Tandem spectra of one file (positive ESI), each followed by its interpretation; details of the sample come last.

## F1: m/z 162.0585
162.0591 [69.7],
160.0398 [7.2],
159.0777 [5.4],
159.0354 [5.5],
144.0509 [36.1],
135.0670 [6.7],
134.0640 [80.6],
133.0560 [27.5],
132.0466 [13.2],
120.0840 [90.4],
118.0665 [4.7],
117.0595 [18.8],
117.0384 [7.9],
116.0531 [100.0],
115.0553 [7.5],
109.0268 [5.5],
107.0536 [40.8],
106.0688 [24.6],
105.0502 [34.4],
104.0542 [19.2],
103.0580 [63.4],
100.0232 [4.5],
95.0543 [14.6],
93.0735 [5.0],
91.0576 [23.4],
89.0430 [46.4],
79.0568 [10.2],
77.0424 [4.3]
Ion formula probably C6H12NO2S+. This scan alone may not settle the call. Confidence 0.71. RT = 44 s.
Fragment ions: 77.0424 = C3H9S+ (loss of C3H3NO2); 89.0430 = C4H9S+ (loss of C2H3NO2); 91.0576 = C4H11S+ (loss of C2HNO2); 100.0232 = C4H6NS+ (loss of C2H6O2); 103.0580 = C5H11S+ (loss of CHNO2); 104.0542 = C4H10NS+ (loss of C2H2O2); 106.0688 = C4H12NS+ (loss of C2O2); 107.0536 = C4H11OS+ (loss of C2HNO); 116.0531 = C5H10NS+ (loss of CH2O2); 117.0384 = C5H9OS+ (loss of CH3NO); 134.0640 = C5H12NOS+ (loss of CO); 162.0591 = precursor

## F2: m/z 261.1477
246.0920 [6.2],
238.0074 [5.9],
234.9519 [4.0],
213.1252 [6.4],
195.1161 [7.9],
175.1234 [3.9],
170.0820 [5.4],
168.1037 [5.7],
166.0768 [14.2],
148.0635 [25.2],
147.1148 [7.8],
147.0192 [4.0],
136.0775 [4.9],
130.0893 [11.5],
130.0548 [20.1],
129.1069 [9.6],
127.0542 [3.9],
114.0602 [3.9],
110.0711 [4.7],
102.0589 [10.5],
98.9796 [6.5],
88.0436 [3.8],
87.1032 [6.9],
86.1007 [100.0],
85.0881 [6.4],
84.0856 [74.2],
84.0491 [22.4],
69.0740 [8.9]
Ion formula probably C11H21N2O5+. This scan alone may not settle the call. Much of the strong signal is not assigned to this ion. RT = 40 s

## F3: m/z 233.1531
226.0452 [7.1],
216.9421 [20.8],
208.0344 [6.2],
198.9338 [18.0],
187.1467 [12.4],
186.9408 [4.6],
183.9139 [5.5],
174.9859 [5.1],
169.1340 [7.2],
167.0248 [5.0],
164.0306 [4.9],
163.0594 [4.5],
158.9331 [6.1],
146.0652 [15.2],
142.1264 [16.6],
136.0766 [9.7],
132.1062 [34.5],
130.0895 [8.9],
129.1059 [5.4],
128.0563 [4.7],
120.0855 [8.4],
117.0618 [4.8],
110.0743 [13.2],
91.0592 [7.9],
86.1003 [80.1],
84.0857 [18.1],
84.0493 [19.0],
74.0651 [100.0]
Ion formula probably C10H21N2O4+. This scan alone may not settle the call. Much of the strong signal is not assigned to this ion. RT = 66 s

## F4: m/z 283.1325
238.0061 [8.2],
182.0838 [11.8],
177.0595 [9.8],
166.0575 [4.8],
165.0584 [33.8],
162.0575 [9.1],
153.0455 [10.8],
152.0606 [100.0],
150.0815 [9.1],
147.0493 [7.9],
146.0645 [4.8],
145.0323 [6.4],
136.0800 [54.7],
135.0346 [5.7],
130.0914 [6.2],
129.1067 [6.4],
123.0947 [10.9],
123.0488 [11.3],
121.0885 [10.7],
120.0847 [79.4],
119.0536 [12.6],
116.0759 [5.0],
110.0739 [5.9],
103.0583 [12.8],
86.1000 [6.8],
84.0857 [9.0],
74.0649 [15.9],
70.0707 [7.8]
Ion formula probably C13H19N2O5+. Much of the strong signal is not assigned to this ion. RT = 49 s

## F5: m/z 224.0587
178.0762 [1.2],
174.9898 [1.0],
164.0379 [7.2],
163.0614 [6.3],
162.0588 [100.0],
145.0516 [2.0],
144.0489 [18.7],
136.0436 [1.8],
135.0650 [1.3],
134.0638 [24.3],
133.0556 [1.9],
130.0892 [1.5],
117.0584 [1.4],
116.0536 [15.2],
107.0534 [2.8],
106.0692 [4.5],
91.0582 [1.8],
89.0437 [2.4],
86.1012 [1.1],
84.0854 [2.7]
Tentative formulas, best first: C7H14NO5S+ 0.73. If right, neutral C7H13NO5S, [M+H]+. Assuming C7H14NO5S+: assigned ions: 164.0379 C5H10NO3S+, 162.0588 C6H12NO2S+, 144.0489 C6H10NOS+, 134.0638 C5H12NOS+, 116.0536 C5H10NS+, 106.0692 C4H12NS+. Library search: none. RT = 47 s

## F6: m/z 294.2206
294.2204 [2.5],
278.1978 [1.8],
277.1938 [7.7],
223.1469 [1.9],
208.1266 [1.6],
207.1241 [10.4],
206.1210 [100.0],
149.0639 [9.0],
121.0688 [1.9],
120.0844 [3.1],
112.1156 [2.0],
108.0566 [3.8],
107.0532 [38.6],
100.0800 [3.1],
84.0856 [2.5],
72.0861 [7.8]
Ion formula probably C16H28N3O2+. This scan alone may not settle the call. Much of the strong signal is not assigned to this ion. RT = 58 s

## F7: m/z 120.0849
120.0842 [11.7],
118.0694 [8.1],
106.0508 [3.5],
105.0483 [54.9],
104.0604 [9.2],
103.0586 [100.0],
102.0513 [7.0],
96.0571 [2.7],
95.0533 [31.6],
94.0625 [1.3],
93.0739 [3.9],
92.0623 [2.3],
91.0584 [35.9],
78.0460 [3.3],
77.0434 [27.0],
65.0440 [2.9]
Ion formula probably C5H14NS+. This spectrum alone may not be enough to confirm it. Confidence 0.78. RT = 53 s.
Fragment ions: 77.0434 = C3H9S+ (loss of C2H5N); 91.0584 = C4H11S+ (loss of CH3N); 103.0586 = C5H11S+ (loss of NH3); 120.0842 = precursor

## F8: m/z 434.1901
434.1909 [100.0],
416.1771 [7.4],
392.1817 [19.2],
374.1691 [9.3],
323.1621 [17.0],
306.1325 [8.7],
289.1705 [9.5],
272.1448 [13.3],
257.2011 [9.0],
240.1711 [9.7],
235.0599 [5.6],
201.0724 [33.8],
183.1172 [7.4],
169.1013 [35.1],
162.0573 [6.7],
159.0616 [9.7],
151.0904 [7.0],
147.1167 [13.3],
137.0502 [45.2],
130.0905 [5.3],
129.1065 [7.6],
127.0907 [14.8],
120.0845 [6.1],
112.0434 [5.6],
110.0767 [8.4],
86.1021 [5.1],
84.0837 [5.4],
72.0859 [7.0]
C17H32N5O4S2+; most likely C17H31N5O4S2 as [M+H]+. No structure assigned. This scan alone may not settle the call. Confidence 0.78. RT = 46 s.
Fragment ions: 120.0845 = C5H14NS+; 147.1167 = C11H15+; 151.0904 = C5H15N2OS+; 162.0573 = C9H8NO2+; 169.1013 = C13H13+; 183.1172 = C14H15+; 240.1711 = C12H22N3O2+; 272.1448 = C12H22N3O2S+; 289.1705 = C12H25N4O2S+; 306.1325 = C12H24N3O2S2+; 374.1691 = C15H28N5O2S2+ (loss of C2H4O2); 392.1817 = C15H30N5O3S2+ (loss of C2H2O); 416.1771 = C17H30N5O3S2+ (loss of H2O); 434.1909 = precursor

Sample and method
Sample origin: Mus musculus
Instrument: impact
Preparation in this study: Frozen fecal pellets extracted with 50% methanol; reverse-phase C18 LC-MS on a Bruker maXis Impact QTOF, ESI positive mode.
Treatment: uninfected control
Latitude and longitude as deposited: 32.84 N, 117.26 W
Material: feces
Extract: 50% methanol
Time: day 10 post-infection
Infection phase: post
Health: healthy
Method: LC-MS C18 positive ESI, maXis Impact
